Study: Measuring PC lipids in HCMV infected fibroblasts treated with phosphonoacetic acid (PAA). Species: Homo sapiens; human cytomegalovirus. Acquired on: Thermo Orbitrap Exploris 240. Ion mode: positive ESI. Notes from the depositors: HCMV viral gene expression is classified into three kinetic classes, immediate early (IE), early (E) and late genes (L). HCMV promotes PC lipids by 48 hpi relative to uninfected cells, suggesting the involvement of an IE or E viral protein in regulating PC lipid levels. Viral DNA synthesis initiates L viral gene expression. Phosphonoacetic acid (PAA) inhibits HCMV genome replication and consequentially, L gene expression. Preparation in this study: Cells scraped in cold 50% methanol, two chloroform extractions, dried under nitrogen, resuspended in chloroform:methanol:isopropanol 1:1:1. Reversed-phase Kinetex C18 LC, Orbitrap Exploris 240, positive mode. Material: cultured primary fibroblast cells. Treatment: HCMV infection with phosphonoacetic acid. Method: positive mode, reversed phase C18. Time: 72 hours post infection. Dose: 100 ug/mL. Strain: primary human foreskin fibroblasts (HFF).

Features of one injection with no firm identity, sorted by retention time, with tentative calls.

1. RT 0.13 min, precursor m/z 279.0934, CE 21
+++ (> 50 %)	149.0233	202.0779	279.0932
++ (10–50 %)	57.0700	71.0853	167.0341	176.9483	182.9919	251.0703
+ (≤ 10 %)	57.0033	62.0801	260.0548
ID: No formula scored well. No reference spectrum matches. The spectrum may be mixed.

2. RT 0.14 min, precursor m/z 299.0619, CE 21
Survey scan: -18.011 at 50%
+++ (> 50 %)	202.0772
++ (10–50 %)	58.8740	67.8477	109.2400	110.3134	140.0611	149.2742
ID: Best ion formula, uncertain: C20H12OP+. Possibly formed in the source.

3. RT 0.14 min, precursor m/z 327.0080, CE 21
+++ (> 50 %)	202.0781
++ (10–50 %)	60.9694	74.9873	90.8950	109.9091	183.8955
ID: Reads as inorganic or metal-containing ion.

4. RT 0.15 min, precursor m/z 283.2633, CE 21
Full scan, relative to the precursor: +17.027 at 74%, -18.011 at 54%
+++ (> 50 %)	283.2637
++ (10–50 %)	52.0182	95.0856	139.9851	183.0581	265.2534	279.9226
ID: Best ion formula, uncertain: C18H35O2+.

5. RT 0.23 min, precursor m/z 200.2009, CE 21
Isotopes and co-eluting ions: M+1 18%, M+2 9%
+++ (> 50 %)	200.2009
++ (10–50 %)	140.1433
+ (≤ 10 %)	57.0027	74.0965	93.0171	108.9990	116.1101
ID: Ion C12H26NO+, likely [M+H]+ of C12H25NO; structure open.
Peaks: 74.0965: C4H12N+ | 140.1433: C9H18N+ (C3H8O lost) | 200.2009: precursor

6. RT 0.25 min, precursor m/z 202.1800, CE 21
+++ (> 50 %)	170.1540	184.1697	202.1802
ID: Ion C11H24NO2+, likely [M+H]+ of C11H23NO2; structure open.
Peaks: 170.1540: C10H20NO+ (CH4O lost) | 184.1697: C11H22NO+ (H2O lost) | 202.1802: precursor

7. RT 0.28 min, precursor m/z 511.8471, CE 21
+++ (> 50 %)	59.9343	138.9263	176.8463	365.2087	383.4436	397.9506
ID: Reads as inorganic or metal-containing ion. The spectrum may be mixed.

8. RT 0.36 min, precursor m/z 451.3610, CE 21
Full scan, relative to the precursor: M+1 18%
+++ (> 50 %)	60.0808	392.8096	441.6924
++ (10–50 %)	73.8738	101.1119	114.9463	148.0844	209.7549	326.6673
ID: Best ion formula, uncertain: C27H48NO4+. The selected precursor is its M+1 isotope peak.

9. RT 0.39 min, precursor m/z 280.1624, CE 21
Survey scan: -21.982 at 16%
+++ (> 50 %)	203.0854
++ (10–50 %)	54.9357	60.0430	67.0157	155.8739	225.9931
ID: Ion formula C16H23O4+; adduct and structure open. The selected precursor is its M+1 isotope peak.

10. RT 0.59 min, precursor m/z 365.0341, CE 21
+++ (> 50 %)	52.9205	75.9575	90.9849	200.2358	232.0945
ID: Reads as inorganic or metal-containing ion.

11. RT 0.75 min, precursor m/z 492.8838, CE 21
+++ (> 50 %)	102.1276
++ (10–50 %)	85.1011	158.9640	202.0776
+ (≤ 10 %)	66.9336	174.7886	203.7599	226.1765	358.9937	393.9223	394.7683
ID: No formula scored well. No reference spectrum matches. The spectrum may be mixed.

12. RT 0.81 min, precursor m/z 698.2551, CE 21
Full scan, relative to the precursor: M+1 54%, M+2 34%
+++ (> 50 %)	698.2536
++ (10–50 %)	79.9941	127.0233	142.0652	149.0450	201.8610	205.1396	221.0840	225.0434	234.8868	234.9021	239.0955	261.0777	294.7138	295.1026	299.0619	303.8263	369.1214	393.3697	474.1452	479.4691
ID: Reads as siloxane background ion. This scan alone may not settle the call.

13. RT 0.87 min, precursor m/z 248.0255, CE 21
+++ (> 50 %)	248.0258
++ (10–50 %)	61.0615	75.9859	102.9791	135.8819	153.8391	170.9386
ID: Reads as inorganic or metal-containing ion.

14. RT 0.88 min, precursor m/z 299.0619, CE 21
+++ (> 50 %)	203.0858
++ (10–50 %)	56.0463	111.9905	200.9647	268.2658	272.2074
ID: Best ion formula, uncertain: C20H12OP+. Possibly formed in the source.

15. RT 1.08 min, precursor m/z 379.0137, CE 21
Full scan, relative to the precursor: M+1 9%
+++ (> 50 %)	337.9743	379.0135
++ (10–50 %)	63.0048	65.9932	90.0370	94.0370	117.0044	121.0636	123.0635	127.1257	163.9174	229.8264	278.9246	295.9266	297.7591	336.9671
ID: Reads as inorganic or metal-containing ion. This scan alone may not settle the call.

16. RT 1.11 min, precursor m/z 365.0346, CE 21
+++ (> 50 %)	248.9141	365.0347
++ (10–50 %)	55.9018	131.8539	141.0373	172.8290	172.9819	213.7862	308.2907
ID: Reads as inorganic or metal-containing ion.
